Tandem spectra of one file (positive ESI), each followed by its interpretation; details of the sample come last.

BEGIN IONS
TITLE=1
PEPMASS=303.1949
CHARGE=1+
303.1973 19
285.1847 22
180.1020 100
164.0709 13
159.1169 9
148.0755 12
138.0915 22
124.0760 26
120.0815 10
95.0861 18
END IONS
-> Ion formula C19H27O3+; adduct and structure open. A better scan would help confirm this. Some main peaks are unassigned, so the spectrum may be mixed. Observed at 3.8 min.

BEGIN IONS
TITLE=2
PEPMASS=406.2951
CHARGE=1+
406.2970 100 precursor
389.2709 16 C24H37O4+
388.2876 43
371.2579 14 C24H35O3+
353.2469 20 C24H33O2+
179.1067 19 C11H15O2+
159.1170 20 C12H15+
157.1013 14 C12H13+
133.1015 14 C10H13+
105.0703 13 C8H9+
END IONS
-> Ion formula C24H40NO4+; adduct and structure open. Class: Steroids and steroid derivatives. (p = 1.00). Observed at 3.9 min.

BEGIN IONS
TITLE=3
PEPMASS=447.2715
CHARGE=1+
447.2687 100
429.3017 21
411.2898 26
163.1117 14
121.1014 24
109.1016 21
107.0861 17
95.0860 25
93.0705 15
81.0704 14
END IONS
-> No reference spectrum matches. Formula: undetermined. By mass alone: 121.1014 C9H13+, 109.1016 C8H13+, 107.0861 C8H11+, 95.0860 C7H11+, 93.0705 C7H9+, 81.0704 C6H9+. Observed at 3.9 min.

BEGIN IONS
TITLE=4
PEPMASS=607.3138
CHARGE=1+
421.4249 8
304.1750 9
303.1713 44 C17H23N2O3+
301.1554 14 C17H21N2O3+
297.1228 9 C17H17N2O3+
257.1657 20 C16H21N2O+
181.1053 11
180.1020 100 C10H14NO2+
140.0682 34
124.0764 9 C7H10NO+
END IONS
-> Tentative composition C33H43N4O7+. (p = 0.72). Observed at 3.9 min.

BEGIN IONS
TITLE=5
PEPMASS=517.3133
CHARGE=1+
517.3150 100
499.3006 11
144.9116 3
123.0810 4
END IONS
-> Tentative composition C28H46NaO7+. A better scan would help confirm this. Observed at 3.9 min.

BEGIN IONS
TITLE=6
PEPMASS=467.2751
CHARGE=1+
467.2771 87 precursor
449.2635 15
147.1177 7 C11H15+
139.0504 100 C6H7N2O2+
121.0398 26 C6H5N2O+
109.1018 13 C8H13+
99.0812 11 C6H11O+
95.0862 13 C7H11+
81.0709 8 C6H9+
71.0864 10 C5H11+
END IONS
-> Tentative composition C24H39N2O7+. A better scan would help confirm this. (p = 0.73). Observed at 4.0 min.

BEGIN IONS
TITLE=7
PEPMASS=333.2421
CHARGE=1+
333.2429 100 precursor
315.2325 38 C21H31O2+
315.1956 24
297.2215 21 C21H29O+
159.1170 20 C12H15+
147.1169 23 C11H15+
133.1013 20 C10H13+
107.0860 18 C8H11+
105.0703 18 C8H9+
93.0704 18 C7H9+
END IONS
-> C21H33O3+; most likely C21H32O3 as [M+H]+. No structure assigned. (p = 0.88). Observed at 4.0 min.
Structure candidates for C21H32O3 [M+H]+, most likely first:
  Alfaxalone, CC(=O)C1CCC2C3CCC4CC(O)CCC4(C)C3C(=O)CC12C (30%)
  CC(=O)C1=CCC2C3CCC4CC(O)C(O)CC4(C)C3CCC12C (13%)
  21-Hydroxypregnenolone, CC12CCC(O)CC1=CCC1C2CCC2(C)C(C(=O)CO)CCC12 (12%)
  CC(=O)C1CCC2C3CC(O)=C4CC(O)CCC4(C)C3CCC12C (8%)
  other (37%)

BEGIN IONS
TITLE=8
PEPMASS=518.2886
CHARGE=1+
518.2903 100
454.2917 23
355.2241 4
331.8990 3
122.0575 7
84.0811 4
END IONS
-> Tentative composition C27H45NNaO5S+. A better scan would help confirm this. Observed at 4.1 min.

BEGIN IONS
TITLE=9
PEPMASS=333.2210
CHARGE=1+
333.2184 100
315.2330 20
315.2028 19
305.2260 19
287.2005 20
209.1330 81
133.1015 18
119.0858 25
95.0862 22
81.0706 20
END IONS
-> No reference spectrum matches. Formula candidates: C24H29O+, score 0.80. If C24H29O+: main product ions: 305.2260 C23H29+, 209.1330 C16H17+, 133.1015 C10H13+, 119.0858 C9H11+, 95.0862 C7H11+, 81.0706 C6H9+. Mass differences fit CO to 305.2260. Observed at 4.1 min.

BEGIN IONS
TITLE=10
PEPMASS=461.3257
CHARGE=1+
444.3467 100
159.1171 47 C12H15+
149.1327 37 C11H17+
109.1017 63 C8H13+
107.0859 45 C8H11+
95.0861 59 C7H11+
93.0705 39 C7H9+
81.0706 43 C6H9+
72.0815 69
69.0706 42 C5H9+
END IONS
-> Tentative composition C28H45O5+. (p = 0.69). Observed at 4.1 min.
Structure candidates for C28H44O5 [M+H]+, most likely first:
  CC(CCC(=O)OCC=CCO)C1CCC2C3CC(=O)C4CC(O)CCC4(C)C3CCC12C (21%)
  other (79%)

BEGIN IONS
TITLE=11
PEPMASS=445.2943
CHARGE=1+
427.2842 29 C27H39O4+
409.2734 25 C27H37O3+
159.1173 32 C12H15+
140.0683 100
121.1015 25 C9H13+
119.0860 33 C9H11+
109.1016 47 C8H13+
107.0860 32 C8H11+
95.0862 44 C7H11+
81.0706 30 C6H9+
END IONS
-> Ion formula C27H41O5+; adduct and structure open. (p = 0.90). Observed at 4.1 min.
Structure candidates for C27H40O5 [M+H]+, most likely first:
  CC1COC2(OC3CC4C5CCC6CC(O)CCC6(C)C5CC(=O)C4(C)C3C2C)C(=O)C1 (10%)
  CC1COC2(OC3CC4C5CC(=O)C6CC(O)CCC6(C)C5CCC4(C)C3C2C)C(=O)C1 (8%)
  other (82%)

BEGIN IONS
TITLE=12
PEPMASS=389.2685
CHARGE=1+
389.2707 53 precursor
371.2583 78 C24H35O3+
353.2474 100 C24H33O2+
335.2365 31 C24H31O+
211.1485 28 C16H19+
175.1116 25 C12H15O+
159.1170 33 C12H15+
157.1013 25 C12H13+
95.0861 40 C7H11+
81.0707 26 C6H9+
END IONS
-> Likely CC(CCC(=O)O)C1CCC2C3C(O)C(O)C4CC(O)CCC4(C)C3CC(O)C12C or a close isomer (C24H40O6, [M+H-2H2O]+). Class: Steroids and steroid derivatives. (p = 0.82). Observed at 4.1 min.
Structure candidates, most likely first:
  3beta,7alpha,12alpha-Trihydroxychol-5-en-24-oic Acid, CC(CCC(=O)O)C1CCC2C3C(O)C=C4CC(O)CCC4(C)C3CC(O)C12C as [M+H-H2O]+ (11%)
  CC(CCC(=O)O)C1CCC2C3C(O)C(O)C4CC(O)CCC4(C)C3CC(O)C12C as [M+H-2H2O]+ (5%)
  CC(CCC(=O)O)C1CCC2C3C(=O)C(O)C4CC(O)CCC4(C)C3CCC12C as [M+H-H2O]+ (4%)
  other (80%)

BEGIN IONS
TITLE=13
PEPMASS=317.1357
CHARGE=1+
317.1363 100 precursor
299.2367 5
299.1998 4
299.1257 46 C16H20NaO4+
243.2111 4
147.1170 5 C11H15+
135.1171 4 C10H15+
119.0857 4 C9H11+
95.0861 5 C7H11+
81.0704 4 C6H9+
END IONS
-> C16H22NaO5+; most likely C16H22O5 as [M+Na]+. No structure assigned. (p = 0.87). Observed at 4.1 min.

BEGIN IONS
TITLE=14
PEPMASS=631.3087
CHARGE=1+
566.1123 8
329.1471 100
328.1359 11
327.1326 11 C16H20N2NaO4+
325.1516 12 C14H21N4O5+
204.0635 26 C9H11NNaO3+
202.0841 48 C10H13NNaO2+
180.1023 14 C10H14NO2+
140.0686 18 C5H11NNaO2+
132.0423 16 C6H7NNaO+
END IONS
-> Tentative composition C33H44N4NaO7+. (p = 0.51). Observed at 4.2 min.
Structure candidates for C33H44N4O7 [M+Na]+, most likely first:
  CCC1=C(C)C(Cc2[nH]c(Cc3[nH]c(CC4NC(=O)C(C)=C4CCO)c(C)c3CCC(=O)O)c(CCC(=O)O)c2C)NC1=O (25%)
  other (75%)

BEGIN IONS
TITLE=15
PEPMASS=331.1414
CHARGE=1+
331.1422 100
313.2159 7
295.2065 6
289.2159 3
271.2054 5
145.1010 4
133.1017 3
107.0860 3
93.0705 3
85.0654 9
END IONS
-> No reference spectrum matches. Formula: undetermined. By mass alone: 145.1010 C11H13+, 133.1017 C10H13+, 107.0860 C8H11+, 93.0705 C7H9+, 85.0654 C5H9O+. Observed at 4.2 min.

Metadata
Organism or sample type: Rattus norvegicus
Instrument: Q Exactive
Study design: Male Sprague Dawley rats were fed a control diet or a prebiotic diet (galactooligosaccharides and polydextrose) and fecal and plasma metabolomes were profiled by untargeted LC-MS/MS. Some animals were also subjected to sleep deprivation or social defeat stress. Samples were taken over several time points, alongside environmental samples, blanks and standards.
Run details: latitude and longitude as deposited: 42.06 N, 87.67 W; material: feces; treatment: control diet; extract: methanol-water methanol-water (1:1); method: C18 reverse phase, positive mode, Q Exactive; strain: Sprague Dawley; time: time point 3; sleep: ad libitum
Title: ONR Primary - Stool and Plasma
Tags: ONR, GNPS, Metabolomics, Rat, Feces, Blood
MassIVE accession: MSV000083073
